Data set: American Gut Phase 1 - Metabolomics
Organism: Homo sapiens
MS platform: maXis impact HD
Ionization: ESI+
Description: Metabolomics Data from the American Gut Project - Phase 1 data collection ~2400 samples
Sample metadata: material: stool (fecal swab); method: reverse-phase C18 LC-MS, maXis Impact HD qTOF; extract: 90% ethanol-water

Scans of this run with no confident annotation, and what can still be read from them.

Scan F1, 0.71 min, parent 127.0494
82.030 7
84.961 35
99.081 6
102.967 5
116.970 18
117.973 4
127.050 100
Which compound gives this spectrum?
Best ion formula, uncertain: C5H7N2O2+. A better scan would help confirm this.

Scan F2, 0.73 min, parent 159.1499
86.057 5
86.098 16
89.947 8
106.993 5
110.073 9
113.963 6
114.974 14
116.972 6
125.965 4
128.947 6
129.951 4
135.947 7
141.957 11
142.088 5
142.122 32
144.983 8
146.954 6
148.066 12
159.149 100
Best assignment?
Best ion formula, uncertain: C8H19N2O+.

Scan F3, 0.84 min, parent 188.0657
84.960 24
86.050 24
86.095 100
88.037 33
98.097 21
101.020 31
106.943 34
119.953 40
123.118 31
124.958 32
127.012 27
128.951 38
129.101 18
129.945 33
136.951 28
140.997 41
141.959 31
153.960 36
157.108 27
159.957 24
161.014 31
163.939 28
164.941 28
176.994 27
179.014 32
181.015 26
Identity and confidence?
No annotation.

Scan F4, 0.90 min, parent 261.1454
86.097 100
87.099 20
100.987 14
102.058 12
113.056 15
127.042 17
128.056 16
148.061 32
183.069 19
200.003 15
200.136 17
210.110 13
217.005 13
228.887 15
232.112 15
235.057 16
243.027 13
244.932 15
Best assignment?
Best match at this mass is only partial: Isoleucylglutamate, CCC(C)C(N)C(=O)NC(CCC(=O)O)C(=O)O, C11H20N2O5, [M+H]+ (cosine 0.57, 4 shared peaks). Fragments with one fitting formula: 86.097 C5H12N+. Commonly read as 86.097 (leucine or isoleucine immonium), though other structures fit.

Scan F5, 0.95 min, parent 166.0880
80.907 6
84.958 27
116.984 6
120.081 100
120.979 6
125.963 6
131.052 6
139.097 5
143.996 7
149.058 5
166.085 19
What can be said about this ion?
Fragments with one fitting formula: 120.081 C8H10N+. Commonly read as 120.081 (phenylalanine immonium), though other structures fit.

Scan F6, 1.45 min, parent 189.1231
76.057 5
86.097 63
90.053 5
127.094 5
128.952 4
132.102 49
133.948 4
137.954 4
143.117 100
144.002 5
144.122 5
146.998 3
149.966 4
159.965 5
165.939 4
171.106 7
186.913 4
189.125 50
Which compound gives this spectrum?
[M+H]+ of C8H16N2O3; probably Gly-Leu, CC(C)CC(NC(=O)CN)C(=O)O or a near isomer. A better scan would help confirm this. (p = 0.76).
Possible structures for C8H16N2O3 [M+H]+ (probability): Gly-Leu, CC(C)CC(NC(=O)CN)C(=O)O: 76%; Gly-Ile, CCC(C)C(NC(=O)CN)C(=O)O: 3%; other: 21%
Peak formulas, by exact mass: 189.125 precursor; 143.117 C7H15N2O+ loss of CH2O2; 132.102 C6H14NO2+ loss of C2H3NO; 86.097 C5H12N+

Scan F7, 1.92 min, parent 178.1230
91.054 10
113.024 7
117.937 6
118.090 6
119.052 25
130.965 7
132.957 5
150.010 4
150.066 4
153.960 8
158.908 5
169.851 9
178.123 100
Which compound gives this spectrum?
Best ion formula, uncertain: C11H16NO+.

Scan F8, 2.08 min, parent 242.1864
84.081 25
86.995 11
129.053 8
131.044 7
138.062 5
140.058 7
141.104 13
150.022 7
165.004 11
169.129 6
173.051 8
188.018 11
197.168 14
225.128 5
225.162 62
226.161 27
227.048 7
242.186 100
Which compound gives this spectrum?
Ion formula C12H24N3O2+; adduct and structure open. A better scan would help confirm this.

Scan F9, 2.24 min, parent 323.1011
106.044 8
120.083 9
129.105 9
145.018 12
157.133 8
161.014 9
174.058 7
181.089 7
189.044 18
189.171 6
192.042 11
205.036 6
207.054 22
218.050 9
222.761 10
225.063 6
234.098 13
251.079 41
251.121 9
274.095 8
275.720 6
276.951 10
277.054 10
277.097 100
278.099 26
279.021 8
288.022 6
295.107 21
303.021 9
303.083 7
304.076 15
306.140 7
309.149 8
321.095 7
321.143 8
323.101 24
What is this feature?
Best ion formula, uncertain: C18H15N2O4+. A better scan would help confirm this. (p = 0.69).
Possible structures for C18H14N2O4 [M+H]+ (probability): CC(C(=O)O)N1C(=O)c2ccccc2N2C(=O)c3ccccc3C21 (in silico): 12%; other: 88%
Peak formulas, by exact mass: 323.101 precursor; 295.107 C17H15N2O3+ loss of CO; 277.097 C17H13N2O2+ loss of CH2O2; 207.054 C13H7N2O+; 192.042 C10H8O4+•

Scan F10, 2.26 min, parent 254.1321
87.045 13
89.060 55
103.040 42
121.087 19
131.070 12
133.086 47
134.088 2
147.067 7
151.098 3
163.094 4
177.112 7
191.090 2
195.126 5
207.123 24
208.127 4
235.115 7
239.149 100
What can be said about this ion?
Unknown.

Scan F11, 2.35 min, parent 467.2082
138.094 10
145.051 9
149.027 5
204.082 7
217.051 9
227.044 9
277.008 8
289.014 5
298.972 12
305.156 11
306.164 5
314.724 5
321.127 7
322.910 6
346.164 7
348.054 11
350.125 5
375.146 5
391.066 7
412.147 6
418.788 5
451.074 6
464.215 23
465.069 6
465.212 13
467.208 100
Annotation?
Best ion formula, uncertain: C18H36NaO12+. A better scan would help confirm this.

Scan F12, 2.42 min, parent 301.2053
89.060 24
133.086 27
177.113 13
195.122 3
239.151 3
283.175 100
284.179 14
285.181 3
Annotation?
Fragments with one fitting formula: 89.060 C4H9O2+. Commonly read as 89.060 (polyethylene glycol unit), though other structures fit.

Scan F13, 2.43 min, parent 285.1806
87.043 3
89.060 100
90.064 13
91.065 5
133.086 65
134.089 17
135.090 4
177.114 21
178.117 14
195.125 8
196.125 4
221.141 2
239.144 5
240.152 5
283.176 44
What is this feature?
Fragments with one fitting formula: 89.060 C4H9O2+. Commonly read as 89.060 (polyethylene glycol unit), though other structures fit.

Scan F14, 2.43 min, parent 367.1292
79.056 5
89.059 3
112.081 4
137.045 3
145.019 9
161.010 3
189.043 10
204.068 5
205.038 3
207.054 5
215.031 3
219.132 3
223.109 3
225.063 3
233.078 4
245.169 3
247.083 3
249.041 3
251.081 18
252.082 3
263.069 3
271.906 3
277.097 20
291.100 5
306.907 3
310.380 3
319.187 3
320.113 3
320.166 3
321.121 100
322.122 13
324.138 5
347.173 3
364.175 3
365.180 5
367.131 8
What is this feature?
Likely formula C20H18N2O5 ([M+H]+, ion C20H19N2O5+). (p = 0.72).
Peak formulas, by exact mass: 367.131 precursor; 321.121 C19H17N2O3+ loss of CH2O2; 291.100 C19H15O3+ loss of CH4N2O2; 277.097 C17H13N2O2+ loss of C3H6O3; 251.081 C15H11N2O2+; 207.054 C13H7N2O+

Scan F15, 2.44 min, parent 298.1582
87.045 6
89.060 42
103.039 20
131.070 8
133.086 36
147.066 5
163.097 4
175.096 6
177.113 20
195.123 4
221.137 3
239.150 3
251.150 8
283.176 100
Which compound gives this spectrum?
Fragments with one fitting formula: 89.060 C4H9O2+. Commonly read as 89.060 (polyethylene glycol unit), though other structures fit.

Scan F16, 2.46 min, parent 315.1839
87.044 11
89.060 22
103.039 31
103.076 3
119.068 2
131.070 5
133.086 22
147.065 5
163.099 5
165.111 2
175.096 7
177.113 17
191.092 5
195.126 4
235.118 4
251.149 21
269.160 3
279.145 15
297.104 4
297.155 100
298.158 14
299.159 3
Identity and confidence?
Reads as magnesium adduct ion (MgC15H31O3S+). (p = 0.50)
